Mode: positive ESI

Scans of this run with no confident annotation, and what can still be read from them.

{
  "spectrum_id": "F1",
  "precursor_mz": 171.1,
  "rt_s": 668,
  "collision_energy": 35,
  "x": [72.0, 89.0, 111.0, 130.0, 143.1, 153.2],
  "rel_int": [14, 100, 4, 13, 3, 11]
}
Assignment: Best ion formula, uncertain: C9H19N2O+. The call may need more than this one scan.

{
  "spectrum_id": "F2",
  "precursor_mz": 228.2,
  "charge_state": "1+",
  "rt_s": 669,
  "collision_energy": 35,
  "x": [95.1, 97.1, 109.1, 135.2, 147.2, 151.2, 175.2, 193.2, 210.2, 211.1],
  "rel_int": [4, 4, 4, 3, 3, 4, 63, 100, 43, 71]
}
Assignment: Best ion formula, uncertain: C13H26NO2+. The call may need more than this one scan.

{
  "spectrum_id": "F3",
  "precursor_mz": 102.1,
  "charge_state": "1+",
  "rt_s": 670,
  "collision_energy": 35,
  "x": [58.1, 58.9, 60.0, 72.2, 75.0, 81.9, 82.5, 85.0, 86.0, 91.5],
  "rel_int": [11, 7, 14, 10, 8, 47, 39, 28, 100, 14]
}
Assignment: Best ion formula, uncertain: C5H12NO+. The call may need more than this one scan.

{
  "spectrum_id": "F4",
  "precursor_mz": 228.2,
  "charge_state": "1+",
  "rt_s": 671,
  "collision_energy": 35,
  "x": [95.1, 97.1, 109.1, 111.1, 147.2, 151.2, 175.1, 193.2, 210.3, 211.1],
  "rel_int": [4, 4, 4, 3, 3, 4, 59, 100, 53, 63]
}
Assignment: Best ion formula, uncertain: C13H26NO2+. The call may need more than this one scan.

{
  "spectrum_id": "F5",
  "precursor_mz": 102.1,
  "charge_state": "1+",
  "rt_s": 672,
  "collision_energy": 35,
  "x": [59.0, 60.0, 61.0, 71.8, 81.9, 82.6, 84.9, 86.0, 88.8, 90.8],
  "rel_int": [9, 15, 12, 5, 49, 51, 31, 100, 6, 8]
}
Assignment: Best ion formula, uncertain: C5H12NO+. The call may need more than this one scan.

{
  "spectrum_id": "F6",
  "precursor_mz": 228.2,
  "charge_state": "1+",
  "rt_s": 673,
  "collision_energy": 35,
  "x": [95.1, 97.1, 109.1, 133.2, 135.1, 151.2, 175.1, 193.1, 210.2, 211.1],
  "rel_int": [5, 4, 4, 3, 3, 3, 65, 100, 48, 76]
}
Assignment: Best ion formula, uncertain: C13H26NO2+. The call may need more than this one scan.

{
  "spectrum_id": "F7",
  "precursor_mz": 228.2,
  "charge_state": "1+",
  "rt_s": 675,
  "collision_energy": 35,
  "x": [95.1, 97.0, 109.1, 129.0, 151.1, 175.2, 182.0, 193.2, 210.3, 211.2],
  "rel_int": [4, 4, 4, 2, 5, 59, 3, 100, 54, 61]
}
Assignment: Best ion formula, uncertain: C13H26NO2+. The call may need more than this one scan.
Chance of each structure for C13H25NO2 [M+H]+: 28% 13-aminotridec-8-enoic acid, NCCCCC=CCCCCCCC(=O)O; 72% not listed

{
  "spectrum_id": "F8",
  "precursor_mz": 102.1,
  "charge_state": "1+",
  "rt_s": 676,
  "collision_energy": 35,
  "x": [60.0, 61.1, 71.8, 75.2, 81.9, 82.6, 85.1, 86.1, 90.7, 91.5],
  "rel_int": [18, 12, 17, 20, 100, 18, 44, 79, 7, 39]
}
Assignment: Best ion formula, uncertain: C5H12NO+. The call may need more than this one scan.

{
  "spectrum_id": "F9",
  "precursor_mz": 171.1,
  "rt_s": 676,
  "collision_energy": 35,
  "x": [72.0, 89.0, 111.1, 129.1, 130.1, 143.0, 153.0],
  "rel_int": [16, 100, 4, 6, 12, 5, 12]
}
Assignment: Best ion formula, uncertain: C9H19N2O+. The call may need more than this one scan.

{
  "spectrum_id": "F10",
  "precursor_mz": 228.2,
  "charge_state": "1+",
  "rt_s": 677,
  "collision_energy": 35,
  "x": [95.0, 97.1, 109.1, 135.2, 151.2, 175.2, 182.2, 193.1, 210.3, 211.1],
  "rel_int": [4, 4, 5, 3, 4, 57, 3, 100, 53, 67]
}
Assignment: Best ion formula, uncertain: C13H26NO2+. The call may need more than this one scan.

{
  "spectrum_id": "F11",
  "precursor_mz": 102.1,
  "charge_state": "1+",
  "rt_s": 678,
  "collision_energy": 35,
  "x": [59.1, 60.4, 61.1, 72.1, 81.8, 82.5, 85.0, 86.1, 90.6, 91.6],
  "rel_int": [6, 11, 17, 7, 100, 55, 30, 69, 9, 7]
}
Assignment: Best ion formula, uncertain: C5H12NO+. The call may need more than this one scan.

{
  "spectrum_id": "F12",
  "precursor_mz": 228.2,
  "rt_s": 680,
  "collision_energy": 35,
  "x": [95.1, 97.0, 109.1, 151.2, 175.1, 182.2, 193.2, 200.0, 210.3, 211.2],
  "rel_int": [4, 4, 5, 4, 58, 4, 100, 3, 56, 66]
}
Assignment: Best ion formula, uncertain: C13H26NO2+. The call may need more than this one scan.

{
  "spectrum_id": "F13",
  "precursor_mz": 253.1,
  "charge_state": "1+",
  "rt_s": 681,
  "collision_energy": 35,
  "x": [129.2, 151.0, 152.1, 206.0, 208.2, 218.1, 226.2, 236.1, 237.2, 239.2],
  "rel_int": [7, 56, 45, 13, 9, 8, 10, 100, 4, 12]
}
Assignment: Best ion formula, uncertain: C16H13O3+. The call may need more than this one scan.

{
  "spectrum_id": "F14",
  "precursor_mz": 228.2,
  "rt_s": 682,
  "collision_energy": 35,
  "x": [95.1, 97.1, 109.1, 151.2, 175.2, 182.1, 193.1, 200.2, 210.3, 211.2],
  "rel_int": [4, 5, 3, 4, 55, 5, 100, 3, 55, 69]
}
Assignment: Best ion formula, uncertain: C13H26NO2+. The call may need more than this one scan.

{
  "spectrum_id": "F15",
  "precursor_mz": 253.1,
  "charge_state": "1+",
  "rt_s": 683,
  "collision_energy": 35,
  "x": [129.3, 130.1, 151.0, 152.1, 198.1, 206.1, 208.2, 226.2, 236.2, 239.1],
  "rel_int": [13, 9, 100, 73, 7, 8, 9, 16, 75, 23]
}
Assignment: Best ion formula, uncertain: C16H13O3+. The call may need more than this one scan.

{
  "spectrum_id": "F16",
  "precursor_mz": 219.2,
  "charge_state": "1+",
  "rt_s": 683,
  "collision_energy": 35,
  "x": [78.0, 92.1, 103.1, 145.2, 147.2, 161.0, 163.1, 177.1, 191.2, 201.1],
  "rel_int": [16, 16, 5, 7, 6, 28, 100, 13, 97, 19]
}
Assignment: Best ion formula, uncertain: C12H28OP+. The call may need more than this one scan.

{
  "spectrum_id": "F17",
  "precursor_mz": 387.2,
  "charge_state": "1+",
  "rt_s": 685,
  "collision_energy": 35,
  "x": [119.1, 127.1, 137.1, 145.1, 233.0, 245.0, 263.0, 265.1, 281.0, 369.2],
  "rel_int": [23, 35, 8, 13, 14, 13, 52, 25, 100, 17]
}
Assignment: Best ion formula, uncertain: C22H27O6+. The call may need more than this one scan.

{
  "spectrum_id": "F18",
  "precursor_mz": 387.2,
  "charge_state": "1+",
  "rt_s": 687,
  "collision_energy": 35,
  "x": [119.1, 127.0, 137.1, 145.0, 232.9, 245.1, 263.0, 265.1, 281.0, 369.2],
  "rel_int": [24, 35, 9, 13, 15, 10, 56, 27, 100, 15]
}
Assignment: Best ion formula, uncertain: C22H27O6+. The call may need more than this one scan.

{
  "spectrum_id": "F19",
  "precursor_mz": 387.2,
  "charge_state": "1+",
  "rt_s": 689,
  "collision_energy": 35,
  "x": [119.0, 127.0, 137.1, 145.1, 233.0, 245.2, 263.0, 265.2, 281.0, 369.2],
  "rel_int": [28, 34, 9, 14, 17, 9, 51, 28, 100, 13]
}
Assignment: Best ion formula, uncertain: C22H27O6+. The call may need more than this one scan.

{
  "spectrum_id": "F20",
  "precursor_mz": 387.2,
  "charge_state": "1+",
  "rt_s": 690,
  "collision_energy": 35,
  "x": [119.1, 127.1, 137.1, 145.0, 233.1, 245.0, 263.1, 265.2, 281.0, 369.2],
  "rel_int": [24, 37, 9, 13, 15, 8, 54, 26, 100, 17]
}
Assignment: Best ion formula, uncertain: C22H27O6+. The call may need more than this one scan.

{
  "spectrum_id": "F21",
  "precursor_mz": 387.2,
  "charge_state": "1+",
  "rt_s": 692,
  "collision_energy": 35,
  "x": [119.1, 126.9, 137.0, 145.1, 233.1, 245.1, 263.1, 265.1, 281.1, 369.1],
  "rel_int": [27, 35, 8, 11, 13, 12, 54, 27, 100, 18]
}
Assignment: Best ion formula, uncertain: C22H27O6+. The call may need more than this one scan.

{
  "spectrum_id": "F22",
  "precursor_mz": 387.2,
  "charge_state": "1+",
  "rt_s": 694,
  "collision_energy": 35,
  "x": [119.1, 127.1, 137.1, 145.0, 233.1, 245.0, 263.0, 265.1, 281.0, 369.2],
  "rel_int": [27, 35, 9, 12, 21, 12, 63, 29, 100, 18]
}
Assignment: Best ion formula, uncertain: C22H27O6+. The call may need more than this one scan.

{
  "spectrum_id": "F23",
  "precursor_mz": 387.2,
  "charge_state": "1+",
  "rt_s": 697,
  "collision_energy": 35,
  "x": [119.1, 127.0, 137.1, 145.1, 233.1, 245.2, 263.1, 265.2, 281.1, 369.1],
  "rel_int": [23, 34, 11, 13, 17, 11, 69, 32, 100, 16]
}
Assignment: Best ion formula, uncertain: C22H27O6+. The call may need more than this one scan.

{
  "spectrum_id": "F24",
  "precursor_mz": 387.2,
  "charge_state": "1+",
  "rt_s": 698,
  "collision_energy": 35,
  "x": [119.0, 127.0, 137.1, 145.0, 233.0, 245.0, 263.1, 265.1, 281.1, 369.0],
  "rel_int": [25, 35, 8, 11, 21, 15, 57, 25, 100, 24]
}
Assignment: Best ion formula, uncertain: C22H27O6+. The call may need more than this one scan.

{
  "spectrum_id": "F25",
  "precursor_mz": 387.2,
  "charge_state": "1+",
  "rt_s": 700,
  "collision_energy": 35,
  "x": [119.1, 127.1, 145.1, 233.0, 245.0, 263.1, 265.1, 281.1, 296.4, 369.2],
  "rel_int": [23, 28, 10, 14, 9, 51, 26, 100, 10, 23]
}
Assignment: Best ion formula, uncertain: C22H27O6+. The call may need more than this one scan.

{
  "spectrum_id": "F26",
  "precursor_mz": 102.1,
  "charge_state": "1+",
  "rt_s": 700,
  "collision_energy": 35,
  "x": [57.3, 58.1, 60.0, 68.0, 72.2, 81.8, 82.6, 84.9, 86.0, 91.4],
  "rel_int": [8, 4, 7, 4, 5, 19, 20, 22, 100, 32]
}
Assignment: Best ion formula, uncertain: C5H12NO+. The call may need more than this one scan.

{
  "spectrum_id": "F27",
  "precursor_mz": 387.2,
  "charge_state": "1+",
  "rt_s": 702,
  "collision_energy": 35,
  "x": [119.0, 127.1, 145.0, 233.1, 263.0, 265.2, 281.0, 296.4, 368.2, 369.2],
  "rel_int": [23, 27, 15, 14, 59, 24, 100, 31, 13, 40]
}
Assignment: Best ion formula, uncertain: C22H27O6+. The call may need more than this one scan.

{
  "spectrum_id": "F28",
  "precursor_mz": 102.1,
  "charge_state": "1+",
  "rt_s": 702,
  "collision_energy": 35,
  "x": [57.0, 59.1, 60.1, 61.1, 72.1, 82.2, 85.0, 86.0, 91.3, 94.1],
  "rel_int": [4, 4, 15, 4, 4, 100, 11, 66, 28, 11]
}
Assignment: Best ion formula, uncertain: C5H12NO+. The call may need more than this one scan.

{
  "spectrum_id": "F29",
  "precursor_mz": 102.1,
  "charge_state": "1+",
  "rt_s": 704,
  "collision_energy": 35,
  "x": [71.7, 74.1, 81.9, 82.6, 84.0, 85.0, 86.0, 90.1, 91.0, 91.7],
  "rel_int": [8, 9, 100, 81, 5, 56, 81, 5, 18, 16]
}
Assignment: Best ion formula, uncertain: C5H12NO+. The call may need more than this one scan.

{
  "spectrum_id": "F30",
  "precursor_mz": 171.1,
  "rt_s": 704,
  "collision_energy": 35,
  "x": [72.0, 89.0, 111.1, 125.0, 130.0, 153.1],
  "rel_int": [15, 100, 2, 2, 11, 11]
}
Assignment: Best ion formula, uncertain: C9H19N2O+. The call may need more than this one scan.
